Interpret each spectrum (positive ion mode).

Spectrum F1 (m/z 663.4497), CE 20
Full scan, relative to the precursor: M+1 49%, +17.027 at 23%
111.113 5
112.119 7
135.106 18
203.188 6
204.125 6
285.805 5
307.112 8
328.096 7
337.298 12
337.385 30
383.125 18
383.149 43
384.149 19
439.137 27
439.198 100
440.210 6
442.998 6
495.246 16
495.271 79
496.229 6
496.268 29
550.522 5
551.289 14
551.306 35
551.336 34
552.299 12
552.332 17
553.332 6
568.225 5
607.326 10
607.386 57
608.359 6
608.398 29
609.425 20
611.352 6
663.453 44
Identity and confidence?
C42H64O4P+; most likely C42H63O4P as [M+H]+. No structure assigned. Much of the strong signal is not assigned to this ion. RT = 306 s

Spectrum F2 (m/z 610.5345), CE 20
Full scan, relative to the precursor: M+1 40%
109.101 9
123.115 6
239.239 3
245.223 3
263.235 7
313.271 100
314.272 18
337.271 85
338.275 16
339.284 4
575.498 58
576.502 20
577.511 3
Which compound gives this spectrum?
Ion formula C37H72NO5+; adduct and structure open. A better scan would help confirm this. RT = 304 s

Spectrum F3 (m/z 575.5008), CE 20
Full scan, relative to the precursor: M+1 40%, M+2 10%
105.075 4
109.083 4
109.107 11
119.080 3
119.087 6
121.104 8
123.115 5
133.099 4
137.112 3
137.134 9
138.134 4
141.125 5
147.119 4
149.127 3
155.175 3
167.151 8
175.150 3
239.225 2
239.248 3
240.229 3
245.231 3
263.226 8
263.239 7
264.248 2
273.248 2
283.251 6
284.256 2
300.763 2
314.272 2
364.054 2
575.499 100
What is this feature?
Ion formula probably C37H67O4+. RT = 306 s

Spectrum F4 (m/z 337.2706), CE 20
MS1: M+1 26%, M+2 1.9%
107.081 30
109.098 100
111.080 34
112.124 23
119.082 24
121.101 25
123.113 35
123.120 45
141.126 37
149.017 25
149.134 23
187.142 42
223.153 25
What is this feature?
Ion formula C21H37O3+; adduct and structure open. May be an in-source fragment. Much of the strong signal is not assigned to this ion. RT = 306 s

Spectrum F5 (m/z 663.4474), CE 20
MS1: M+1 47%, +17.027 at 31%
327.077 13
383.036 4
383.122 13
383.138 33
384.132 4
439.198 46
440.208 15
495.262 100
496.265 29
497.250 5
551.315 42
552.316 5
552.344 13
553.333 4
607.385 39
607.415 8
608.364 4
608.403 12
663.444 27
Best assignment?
Ion formula C42H64O4P+; adduct and structure open. A better scan would help confirm this. RT = 303 s

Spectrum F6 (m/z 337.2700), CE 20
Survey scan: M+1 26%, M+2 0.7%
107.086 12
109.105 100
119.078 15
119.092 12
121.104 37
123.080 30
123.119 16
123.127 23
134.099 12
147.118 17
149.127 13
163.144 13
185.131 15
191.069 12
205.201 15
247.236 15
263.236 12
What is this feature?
Ion formula C21H37O3+; adduct and structure open. May be an in-source fragment. Much of the strong signal is not assigned to this ion. RT = 304 s

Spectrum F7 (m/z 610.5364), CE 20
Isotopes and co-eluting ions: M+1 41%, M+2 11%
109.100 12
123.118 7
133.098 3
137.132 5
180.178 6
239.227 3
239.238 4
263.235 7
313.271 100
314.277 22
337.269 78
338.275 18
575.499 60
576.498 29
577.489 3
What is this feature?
Ion formula C37H72NO5+; adduct and structure open. A better scan would help confirm this. RT = 306 s

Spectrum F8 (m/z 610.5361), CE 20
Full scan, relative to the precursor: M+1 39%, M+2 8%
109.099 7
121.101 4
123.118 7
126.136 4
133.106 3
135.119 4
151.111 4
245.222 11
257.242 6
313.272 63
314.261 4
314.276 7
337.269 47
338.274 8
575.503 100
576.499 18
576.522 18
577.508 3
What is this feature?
C37H72NO5+; most likely C37H68O5 as [M+NH4]+. No structure assigned. Class: Glycerolipids. A better scan would help confirm this. Estimated probability 0.93. RT = 308 s.
Peak formulas, by exact mass: 576.499 C36H66NO4+ loss of CH6O; 575.503 C37H67O4+ loss of H2O + NH3; 313.272 C19H37O3+

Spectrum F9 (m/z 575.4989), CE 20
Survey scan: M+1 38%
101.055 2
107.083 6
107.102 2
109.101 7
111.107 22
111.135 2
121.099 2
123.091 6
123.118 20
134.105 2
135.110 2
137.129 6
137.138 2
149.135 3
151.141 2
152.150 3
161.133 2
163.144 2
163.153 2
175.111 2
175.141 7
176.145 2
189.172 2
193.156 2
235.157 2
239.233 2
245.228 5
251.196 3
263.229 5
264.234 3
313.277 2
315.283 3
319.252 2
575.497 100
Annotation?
Low-mass fragments fit 161.133 C12H17+, 123.118 C9H15+, 109.101 C8H13+. No formula scored well. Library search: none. RT = 305 s

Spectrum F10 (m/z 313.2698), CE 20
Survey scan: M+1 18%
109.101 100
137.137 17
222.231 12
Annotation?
Ion formula probably C19H37O3+. A better scan would help confirm this. Estimated probability 0.79. RT = 302 s.
Peak formulas, by exact mass: 109.101 C8H13+

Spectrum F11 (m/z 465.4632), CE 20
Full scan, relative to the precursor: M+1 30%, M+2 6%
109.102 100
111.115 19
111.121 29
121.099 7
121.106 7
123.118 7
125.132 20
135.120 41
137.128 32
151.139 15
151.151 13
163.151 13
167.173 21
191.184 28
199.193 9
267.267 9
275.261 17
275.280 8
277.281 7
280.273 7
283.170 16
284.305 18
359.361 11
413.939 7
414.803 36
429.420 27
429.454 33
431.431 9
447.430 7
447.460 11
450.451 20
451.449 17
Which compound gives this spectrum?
Ion formula probably C31H61O2+. Much of the strong signal is not assigned to this ion. RT = 302 s

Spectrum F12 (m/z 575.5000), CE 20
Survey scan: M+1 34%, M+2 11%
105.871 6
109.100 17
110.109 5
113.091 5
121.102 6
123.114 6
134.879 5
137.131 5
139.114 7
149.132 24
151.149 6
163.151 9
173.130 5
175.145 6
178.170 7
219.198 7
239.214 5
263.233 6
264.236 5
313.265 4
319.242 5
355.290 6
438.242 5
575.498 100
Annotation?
Low-mass fragments fit 151.149 C11H19+. No formula scored well. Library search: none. RT = 308 s

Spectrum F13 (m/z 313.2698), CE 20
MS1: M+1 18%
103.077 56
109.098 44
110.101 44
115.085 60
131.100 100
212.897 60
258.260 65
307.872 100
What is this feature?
Ion formula probably C19H37O3+. A better scan would help confirm this. Much of the strong signal is not assigned to this ion. RT = 303 s

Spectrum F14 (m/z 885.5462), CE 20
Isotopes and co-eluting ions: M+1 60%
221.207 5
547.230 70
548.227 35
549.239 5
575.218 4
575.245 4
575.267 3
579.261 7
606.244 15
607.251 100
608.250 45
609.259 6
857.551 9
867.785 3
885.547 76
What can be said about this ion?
C55H73N4O6+; most likely C55H72N4O6 as [M+H]+. No structure assigned. Class: Tetrapyrroles and derivatives. Estimated probability 0.86. RT = 307 s.
Structure candidates for C55H72N4O6 [M+H]+, most likely first: C=CC1=C(C)C2=NC1=CC1=NC(=C(CC)C1=CO)C=c1[nH]c3c(c1C)C(=O)C(C(=O)OC)C=3C1=NC(=C2)C(C)C1CCC(=O)OCC=C(C)CCCC(C)CCCC(C)CCCC(C)C, p=0.30; C=CC1=C(C)C2=NC1=CC1=NC(=CC3=NC4=C(C5=NC(=C2)C(C)C5CCC(=O)OCC=C(C)CCCC(C)CCCC(C)CCCC(C)C)C(O)(C(=O)OC)C(=O)C4=C3C)C(CC)=C1C, p=0.07; C=CC1=C2C=C3N=C(C=c4[nH]c5c(c4C)C(=O)C(C(=O)OC)C=5C4=NC(=CC(=N2)C1=CO)C(C)C4CCC(=O)OCC=C(C)CCCC(C)CCCC(C)CCCC(C)C)C(CC)=C3C, p=0.04; something else, p=0.59
Peak formulas, by exact mass: 885.547 precursor; 607.251 C35H35N4O6+; 606.244 C35H34N4O6+•; 579.261 C34H35N4O5+; 549.239 C34H33N2O5+; 548.227 C34H32N2O5+•

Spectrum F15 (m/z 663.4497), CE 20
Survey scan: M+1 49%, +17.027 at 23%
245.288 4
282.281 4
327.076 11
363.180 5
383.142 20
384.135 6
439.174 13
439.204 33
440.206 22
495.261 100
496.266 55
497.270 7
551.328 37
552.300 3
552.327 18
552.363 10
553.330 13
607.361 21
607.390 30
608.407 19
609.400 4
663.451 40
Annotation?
Ion formula C42H64O4P+; adduct and structure open. A better scan would help confirm this. RT = 306 s

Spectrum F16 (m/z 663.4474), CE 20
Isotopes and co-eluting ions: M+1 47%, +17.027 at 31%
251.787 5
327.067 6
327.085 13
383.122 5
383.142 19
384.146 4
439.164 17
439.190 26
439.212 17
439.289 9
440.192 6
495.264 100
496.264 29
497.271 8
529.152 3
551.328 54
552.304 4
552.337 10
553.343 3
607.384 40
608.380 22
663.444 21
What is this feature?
Ion formula C42H64O4P+; adduct and structure open. A better scan would help confirm this. Estimated probability 0.93. RT = 304 s.
Structure candidates for C42H63O4P [M+H]+, most likely first: Tris(2,4-di-tert-butylphenyl)phosphate, CC(C)(C)c1ccc(OP(=O)(Oc2ccc(C(C)(C)C)cc2C(C)(C)C)Oc2ccc(C(C)(C)C)cc2C(C)(C)C)c(C(C)(C)C)c1, p=0.16; something else, p=0.84
Peak formulas, by exact mass: 551.328 C34H48O4P+ loss of C8H16; 495.264 C30H40O4P+ loss of C12H24; 383.142 C22H24O4P+

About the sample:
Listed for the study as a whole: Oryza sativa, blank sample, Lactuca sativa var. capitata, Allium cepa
MS platform: Waters Xevo G2 Q-Tof
Sample metadata: tissue: leaf, stem; growth med: soil (promix and vermiculite); cultivar: Kujou futonegi; organism: Allium fistulosum
Project: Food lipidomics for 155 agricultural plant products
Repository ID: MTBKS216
